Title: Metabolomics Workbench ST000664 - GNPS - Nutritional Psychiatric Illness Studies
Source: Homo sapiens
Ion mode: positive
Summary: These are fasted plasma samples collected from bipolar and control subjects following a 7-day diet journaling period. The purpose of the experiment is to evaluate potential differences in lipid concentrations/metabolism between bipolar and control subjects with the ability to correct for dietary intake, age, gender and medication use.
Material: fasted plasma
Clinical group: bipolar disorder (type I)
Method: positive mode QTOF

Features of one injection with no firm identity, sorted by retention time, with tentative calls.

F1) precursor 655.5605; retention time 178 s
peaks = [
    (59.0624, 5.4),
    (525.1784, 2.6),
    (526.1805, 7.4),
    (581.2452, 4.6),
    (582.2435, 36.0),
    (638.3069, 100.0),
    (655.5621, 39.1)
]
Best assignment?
The ion is C38H75N2O6+. Another ion of the same compound would help confirm this. Some main peaks are unassigned, so the spectrum may be mixed.

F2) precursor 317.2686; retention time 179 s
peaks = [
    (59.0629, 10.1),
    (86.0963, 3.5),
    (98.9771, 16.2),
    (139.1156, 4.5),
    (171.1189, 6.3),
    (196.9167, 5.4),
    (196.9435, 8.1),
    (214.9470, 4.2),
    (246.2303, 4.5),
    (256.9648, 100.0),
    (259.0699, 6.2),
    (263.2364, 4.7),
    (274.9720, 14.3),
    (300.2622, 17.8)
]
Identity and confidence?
Ion formula probably C18H37O4+. A better scan would help confirm this. Some main peaks are unassigned, so the spectrum may be mixed.

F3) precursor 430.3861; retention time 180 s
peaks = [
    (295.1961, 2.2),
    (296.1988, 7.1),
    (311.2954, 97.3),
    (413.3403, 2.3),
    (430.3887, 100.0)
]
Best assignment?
Formula candidates: C25H52NO4+ (score 0.11, explains 43%).

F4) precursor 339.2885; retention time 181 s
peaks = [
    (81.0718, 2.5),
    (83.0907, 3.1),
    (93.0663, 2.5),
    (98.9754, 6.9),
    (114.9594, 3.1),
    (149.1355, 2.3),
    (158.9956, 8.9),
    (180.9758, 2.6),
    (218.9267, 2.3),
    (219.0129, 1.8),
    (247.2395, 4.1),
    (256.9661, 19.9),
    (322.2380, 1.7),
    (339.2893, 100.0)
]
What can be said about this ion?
Ion formula probably C21H39O3+. A better scan would help confirm this.

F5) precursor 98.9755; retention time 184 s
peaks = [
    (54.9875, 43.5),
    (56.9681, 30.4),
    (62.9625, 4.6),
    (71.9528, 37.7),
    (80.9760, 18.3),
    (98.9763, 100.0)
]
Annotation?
Likely inorganic or metal-containing ion.

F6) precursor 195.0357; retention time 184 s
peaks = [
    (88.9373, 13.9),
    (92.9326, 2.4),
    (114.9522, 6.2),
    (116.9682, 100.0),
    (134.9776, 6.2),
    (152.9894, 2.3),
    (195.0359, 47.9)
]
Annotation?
Likely inorganic or metal-containing ion.

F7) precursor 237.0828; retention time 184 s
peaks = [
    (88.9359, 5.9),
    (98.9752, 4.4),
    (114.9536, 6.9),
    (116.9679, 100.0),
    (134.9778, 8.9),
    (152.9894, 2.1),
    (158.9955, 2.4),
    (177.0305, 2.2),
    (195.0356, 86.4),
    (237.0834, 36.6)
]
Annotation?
Probably not a sample metabolite as such: calcium adduct ion, CaC8H21O3S+.

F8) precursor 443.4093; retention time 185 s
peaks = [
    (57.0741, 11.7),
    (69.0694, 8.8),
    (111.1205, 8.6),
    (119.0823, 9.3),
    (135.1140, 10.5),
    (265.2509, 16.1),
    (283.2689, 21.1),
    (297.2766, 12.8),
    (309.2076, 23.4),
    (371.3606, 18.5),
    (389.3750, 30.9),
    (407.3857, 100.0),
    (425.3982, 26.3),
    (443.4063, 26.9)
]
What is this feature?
The ion is C27H55O4+.
